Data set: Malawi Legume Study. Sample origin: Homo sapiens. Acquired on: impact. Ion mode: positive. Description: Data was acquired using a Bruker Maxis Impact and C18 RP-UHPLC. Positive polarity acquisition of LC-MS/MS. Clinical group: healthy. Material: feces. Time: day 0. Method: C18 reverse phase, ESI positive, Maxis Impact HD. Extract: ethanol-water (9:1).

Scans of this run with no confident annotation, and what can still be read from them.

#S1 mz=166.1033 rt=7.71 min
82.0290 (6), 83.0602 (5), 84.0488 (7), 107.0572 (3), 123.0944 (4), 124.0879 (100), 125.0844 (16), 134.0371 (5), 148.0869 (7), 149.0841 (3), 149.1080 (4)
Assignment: Unknown.

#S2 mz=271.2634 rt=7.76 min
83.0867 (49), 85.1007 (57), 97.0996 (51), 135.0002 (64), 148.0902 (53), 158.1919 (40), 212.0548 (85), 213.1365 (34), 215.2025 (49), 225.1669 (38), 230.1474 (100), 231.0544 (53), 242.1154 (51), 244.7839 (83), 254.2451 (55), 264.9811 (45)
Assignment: Ion formula C17H35O2+; adduct and structure open. This scan alone may not settle the call.

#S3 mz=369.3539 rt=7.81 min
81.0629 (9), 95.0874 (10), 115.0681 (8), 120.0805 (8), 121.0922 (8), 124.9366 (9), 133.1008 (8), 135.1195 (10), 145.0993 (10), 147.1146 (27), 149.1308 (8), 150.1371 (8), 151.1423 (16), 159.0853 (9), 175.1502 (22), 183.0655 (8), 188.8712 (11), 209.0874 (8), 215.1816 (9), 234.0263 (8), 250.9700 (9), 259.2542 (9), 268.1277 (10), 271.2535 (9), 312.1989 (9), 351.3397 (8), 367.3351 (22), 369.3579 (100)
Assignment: Low-mass fragments fit 133.1008 C10H13+, 120.0805 C8H10N+. Often a marker: 120.0805 (phenylalanine immonium); isomers are possible.

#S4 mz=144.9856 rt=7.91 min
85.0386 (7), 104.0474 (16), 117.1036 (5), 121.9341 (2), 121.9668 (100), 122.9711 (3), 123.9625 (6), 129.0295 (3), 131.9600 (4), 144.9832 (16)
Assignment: Reads as inorganic or metal-containing ion. This scan alone may not settle the call.

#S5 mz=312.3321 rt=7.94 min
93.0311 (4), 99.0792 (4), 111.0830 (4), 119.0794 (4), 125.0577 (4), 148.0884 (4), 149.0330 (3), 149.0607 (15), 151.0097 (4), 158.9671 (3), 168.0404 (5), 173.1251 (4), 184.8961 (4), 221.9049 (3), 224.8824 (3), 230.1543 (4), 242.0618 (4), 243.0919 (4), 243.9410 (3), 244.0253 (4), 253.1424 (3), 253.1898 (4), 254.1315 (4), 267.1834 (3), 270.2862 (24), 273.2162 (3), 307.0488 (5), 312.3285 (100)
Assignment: Losses from the precursor: C3H6 to 270.2862.

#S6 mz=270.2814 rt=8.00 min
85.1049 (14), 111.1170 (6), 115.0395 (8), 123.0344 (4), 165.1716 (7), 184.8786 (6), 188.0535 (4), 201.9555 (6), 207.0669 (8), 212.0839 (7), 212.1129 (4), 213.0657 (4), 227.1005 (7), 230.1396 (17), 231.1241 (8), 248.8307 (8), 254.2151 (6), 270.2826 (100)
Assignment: No annotation.

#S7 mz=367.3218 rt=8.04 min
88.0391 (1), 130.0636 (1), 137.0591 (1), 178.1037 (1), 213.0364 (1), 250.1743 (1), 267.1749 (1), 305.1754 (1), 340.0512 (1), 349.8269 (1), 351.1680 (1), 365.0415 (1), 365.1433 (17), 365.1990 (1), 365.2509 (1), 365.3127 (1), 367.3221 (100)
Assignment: Best ion formula, uncertain: C23H43O3+. This scan alone may not settle the call.

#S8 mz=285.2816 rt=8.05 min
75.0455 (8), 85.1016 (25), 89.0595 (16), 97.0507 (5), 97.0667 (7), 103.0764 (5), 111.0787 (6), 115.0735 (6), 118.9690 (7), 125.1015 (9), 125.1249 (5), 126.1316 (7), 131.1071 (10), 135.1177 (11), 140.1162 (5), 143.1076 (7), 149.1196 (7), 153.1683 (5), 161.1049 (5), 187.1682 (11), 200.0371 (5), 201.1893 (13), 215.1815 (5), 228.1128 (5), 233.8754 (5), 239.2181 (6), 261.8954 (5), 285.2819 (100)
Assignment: Low-mass fragments fit 143.1076 C8H15O2+, 103.0764 C5H11O2+, 85.1016 C6H13+.

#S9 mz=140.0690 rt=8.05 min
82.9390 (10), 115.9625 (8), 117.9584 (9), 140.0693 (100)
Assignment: Best ion formula, uncertain: C5H11NNaO2+. This scan alone may not settle the call.

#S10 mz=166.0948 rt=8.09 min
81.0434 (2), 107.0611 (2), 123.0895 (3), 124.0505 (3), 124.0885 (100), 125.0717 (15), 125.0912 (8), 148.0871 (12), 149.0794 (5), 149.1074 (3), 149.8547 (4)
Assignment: Likely formula C8H11N3O ([M+H]+, ion C8H12N3O+).

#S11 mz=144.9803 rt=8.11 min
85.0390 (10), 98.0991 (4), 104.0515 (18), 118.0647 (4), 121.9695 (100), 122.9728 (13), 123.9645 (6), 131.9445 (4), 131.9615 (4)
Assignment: Reads as inorganic or metal-containing ion.

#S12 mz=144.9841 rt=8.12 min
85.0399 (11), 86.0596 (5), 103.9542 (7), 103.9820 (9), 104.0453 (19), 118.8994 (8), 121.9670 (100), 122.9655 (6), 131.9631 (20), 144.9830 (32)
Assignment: Best ion formula, uncertain: C5H2N2NaS+. This scan alone may not settle the call. Much of the strong signal is not assigned to this ion.

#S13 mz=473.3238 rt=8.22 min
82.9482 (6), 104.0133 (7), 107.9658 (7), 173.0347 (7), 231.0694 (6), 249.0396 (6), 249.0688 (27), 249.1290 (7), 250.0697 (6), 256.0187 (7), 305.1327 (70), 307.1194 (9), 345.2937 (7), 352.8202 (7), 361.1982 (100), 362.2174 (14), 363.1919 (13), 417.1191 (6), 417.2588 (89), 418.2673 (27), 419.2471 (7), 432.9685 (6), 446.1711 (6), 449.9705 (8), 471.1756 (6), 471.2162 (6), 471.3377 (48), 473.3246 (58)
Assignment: Best ion formula, uncertain: C29H45O5+. This scan alone may not settle the call. Much of the strong signal is not assigned to this ion.

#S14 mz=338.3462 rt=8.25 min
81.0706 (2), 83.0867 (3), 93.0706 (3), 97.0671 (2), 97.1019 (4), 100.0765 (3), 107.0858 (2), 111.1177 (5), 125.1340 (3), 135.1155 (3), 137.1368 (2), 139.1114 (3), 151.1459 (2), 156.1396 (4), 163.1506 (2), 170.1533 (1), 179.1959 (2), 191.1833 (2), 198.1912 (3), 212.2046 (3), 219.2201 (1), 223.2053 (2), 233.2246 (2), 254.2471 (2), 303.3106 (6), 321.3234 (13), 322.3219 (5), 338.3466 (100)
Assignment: Losses from the precursor: H2O + NH3 to 303.3106. Low-mass fragments fit 111.1177 C8H15+, 107.0858 C8H11+, 100.0765 C5H10NO+, 97.1019 C7H13+, 93.0706 C7H9+, 81.0706 C6H9+.

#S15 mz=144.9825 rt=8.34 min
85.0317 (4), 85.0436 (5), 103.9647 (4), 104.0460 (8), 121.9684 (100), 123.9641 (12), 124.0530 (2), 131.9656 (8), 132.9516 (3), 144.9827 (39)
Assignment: Reads as inorganic or metal-containing ion.

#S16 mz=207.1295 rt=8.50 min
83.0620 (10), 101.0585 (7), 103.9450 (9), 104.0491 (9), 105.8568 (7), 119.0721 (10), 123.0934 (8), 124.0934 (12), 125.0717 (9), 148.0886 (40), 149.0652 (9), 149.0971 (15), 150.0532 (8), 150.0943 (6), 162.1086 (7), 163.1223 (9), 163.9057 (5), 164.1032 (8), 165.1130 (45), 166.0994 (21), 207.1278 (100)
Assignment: Losses from the precursor: CH3NO to 162.1086.

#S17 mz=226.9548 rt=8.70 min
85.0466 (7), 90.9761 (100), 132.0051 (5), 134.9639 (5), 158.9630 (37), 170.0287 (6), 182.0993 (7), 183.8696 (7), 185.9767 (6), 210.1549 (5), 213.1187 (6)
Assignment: Probably not a sample metabolite as such: salt cluster ion, C3HO4F3Na3+.

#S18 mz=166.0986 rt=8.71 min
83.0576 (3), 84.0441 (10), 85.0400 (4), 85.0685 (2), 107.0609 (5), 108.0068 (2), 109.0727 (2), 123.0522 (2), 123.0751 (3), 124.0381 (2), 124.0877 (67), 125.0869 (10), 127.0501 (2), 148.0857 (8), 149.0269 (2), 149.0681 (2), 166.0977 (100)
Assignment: Likely formula C8H11N3O ([M+H]+, ion C8H12N3O+). This scan alone may not settle the call.
Possible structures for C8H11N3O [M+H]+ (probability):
  N-(2,5-dimethylpyrimidin-4-yl)acetamide, CC(=O)Nc1nc(C)ncc1C (in silico): 0.06
  CC(=O)Nc1cnc(C)nc1C (in silico): 0.03
  CC(=O)Nc1nc(C)cnc1C (in silico): 0.03
  something else: 0.88
Peak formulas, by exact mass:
  84.0441 C4H6NO+ (C4H6N2 lost)
  85.0400 C3H5N2O+ (C5H7N lost)
  107.0609 C6H7N2+ (C2H5NO lost)
  124.0877 C6H10N3+ (C2H2O lost)
  166.0977 C8H12N3O+ (precursor)

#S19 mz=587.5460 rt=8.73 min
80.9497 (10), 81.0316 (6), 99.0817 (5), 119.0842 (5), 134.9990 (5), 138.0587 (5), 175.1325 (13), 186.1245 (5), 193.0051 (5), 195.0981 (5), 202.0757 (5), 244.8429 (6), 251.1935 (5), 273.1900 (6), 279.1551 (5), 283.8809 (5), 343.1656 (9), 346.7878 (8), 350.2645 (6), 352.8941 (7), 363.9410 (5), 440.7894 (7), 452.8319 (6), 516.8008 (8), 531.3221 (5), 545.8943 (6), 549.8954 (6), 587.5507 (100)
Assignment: Best ion formula, uncertain: C36H72N2NaO2+. Another ion of the same compound would help confirm this.
